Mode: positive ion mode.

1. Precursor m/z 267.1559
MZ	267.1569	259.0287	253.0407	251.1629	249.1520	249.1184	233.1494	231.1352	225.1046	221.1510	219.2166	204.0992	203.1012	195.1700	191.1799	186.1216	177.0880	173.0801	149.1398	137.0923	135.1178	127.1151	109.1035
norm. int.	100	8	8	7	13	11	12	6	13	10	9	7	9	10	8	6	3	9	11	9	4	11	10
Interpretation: Best ion formula, uncertain: C13H24NaO4+. A better scan would help confirm this. Observed at 204 s.

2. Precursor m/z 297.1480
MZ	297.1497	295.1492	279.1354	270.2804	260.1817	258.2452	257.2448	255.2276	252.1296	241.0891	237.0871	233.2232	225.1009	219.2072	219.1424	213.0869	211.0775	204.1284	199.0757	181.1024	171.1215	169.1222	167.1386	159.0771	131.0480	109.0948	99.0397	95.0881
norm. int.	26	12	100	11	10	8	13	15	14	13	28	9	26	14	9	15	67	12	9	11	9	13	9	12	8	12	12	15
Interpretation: Best ion formula, uncertain: C19H21O3+. Much of the strong signal is not assigned to this ion. Observed at 205 s.

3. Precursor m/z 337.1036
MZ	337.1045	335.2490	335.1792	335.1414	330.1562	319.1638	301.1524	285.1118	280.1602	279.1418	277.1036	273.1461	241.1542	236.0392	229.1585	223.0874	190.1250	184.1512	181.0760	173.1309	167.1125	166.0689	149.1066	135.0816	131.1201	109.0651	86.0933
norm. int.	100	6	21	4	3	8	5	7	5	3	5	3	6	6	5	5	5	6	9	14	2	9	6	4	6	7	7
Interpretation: Best ion formula, uncertain: C18H18NaO5+. Another ion of the same compound would help confirm this. Observed at 206 s.

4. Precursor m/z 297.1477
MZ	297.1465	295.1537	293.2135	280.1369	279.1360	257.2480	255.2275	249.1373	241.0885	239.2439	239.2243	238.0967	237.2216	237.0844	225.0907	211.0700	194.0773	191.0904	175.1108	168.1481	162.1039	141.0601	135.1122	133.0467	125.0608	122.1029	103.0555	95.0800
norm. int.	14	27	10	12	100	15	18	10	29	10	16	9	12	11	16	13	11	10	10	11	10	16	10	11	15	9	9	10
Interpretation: Ion C19H21O3+, likely [M+H]+ of C19H20O3; structure open. Much of the strong signal is not assigned to this ion. Observed at 206 s.

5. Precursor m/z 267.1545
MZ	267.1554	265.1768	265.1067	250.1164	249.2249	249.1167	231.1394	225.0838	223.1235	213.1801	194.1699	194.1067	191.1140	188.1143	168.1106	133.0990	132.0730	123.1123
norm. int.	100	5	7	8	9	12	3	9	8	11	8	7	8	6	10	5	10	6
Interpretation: Best ion formula, uncertain: C13H24NaO4+. A better scan would help confirm this. Observed at 207 s.

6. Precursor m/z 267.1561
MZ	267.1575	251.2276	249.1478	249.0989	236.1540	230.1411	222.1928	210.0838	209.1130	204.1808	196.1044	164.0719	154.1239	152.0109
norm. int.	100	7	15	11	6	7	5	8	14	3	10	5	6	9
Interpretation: Composition C15H23O4+; not identified further. A better scan would help confirm this. Observed at 205 s.

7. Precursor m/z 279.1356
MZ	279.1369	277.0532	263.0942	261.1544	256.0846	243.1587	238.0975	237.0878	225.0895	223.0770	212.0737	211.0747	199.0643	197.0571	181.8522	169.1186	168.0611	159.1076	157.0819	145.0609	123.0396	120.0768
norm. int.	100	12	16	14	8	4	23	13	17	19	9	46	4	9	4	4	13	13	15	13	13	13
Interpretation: Best ion formula, uncertain: C19H19O2+. A better scan would help confirm this. Observed at 205 s.

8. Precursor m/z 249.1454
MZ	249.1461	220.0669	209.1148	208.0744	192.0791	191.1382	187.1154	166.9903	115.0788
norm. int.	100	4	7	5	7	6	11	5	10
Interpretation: Best ion formula, uncertain: C13H22NaO3+. A better scan would help confirm this. Observed at 208 s.

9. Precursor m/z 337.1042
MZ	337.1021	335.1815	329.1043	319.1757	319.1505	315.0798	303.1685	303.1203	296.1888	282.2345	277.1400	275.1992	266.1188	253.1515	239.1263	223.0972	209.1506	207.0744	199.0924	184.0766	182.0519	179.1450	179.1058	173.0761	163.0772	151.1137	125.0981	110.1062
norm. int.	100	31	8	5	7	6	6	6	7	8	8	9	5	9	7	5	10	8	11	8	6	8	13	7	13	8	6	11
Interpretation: Composition C18H18NaO5+; not identified further. Another ion of the same compound would help confirm this. Observed at 208 s.

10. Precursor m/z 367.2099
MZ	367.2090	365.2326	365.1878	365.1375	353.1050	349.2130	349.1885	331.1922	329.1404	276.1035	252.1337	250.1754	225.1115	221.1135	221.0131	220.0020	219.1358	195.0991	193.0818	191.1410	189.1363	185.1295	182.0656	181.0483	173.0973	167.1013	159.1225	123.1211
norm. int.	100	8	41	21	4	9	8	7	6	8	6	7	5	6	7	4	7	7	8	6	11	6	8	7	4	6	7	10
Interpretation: Best ion formula, uncertain: C20H31O6+. A better scan would help confirm this. Observed at 212 s.

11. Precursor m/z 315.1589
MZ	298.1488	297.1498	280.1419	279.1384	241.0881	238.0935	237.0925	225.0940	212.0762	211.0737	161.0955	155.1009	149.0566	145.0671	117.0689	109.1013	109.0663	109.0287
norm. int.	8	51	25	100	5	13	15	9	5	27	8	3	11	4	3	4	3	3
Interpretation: Ion C19H23O4+, likely [M+H]+ of C19H22O4; structure open. A better scan would help confirm this. Observed at 205 s.
Annotated peaks: 297.1498 C19H21O3+ loss of H2O; 279.1384 C19H19O2+ loss of 2 H2O; 211.0737 C14H11O2+; 161.0955 C11H13O+; 109.1013 C8H13+

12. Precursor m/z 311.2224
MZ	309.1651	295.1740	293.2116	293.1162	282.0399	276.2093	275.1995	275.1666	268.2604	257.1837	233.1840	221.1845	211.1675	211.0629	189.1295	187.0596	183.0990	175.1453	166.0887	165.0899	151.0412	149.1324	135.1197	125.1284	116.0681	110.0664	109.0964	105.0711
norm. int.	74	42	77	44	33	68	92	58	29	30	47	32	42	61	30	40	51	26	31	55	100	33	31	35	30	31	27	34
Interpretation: Best ion formula, uncertain: C18H31O4+. Much of the strong signal is not assigned to this ion. Observed at 212 s.

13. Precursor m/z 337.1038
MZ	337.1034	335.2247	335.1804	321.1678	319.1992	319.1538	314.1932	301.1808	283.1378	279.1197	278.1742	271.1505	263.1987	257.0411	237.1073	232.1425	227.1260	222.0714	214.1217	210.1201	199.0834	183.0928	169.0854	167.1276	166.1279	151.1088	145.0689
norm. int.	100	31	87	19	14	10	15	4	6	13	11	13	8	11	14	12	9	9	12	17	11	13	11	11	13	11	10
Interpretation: Best ion formula, uncertain: C18H18NaO5+. Another ion of the same compound would help confirm this. Much of the strong signal is not assigned to this ion. Observed at 204 s.

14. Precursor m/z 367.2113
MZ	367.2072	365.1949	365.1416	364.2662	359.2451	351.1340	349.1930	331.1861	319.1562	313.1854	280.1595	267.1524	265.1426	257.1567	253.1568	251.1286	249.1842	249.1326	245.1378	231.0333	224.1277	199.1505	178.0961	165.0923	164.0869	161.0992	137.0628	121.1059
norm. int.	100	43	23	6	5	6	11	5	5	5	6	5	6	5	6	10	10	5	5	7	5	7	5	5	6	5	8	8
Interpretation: Best ion formula, uncertain: C18H32NaO6+. A better scan would help confirm this. Observed at 209 s.

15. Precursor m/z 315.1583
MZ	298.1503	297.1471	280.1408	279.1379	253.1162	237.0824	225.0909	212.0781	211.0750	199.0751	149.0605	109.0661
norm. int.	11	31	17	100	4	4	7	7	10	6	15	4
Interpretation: Ion C19H23O4+, likely [M+H]+ of C19H22O4; structure open. Observed at 206 s.
Annotated peaks: 297.1471 C19H21O3+ loss of H2O; 279.1379 C19H19O2+ loss of 2 H2O; 225.0909 C15H13O2+ loss of C4H10O2; 211.0750 C14H11O2+; 199.0751 C13H11O2+; 149.0605 C9H9O2+
Candidates for C19H22O4 [M+H]+, with the chance of each: Oc1ccc2cc1Oc1ccc(cc1)CCC(O)CC(O)CC2 0.14; Oc1ccc2cc1-c1cc(ccc1O)CCC(O)CC(O)CC2 0.09; other 0.77

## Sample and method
Species: Homo sapiens
MS platform: maXis
Preparation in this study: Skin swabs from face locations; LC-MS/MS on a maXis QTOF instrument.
Time: day 1, 24 hours after first use
Material: facial skin swab
Treatment: Colgate facial cleanser
Project: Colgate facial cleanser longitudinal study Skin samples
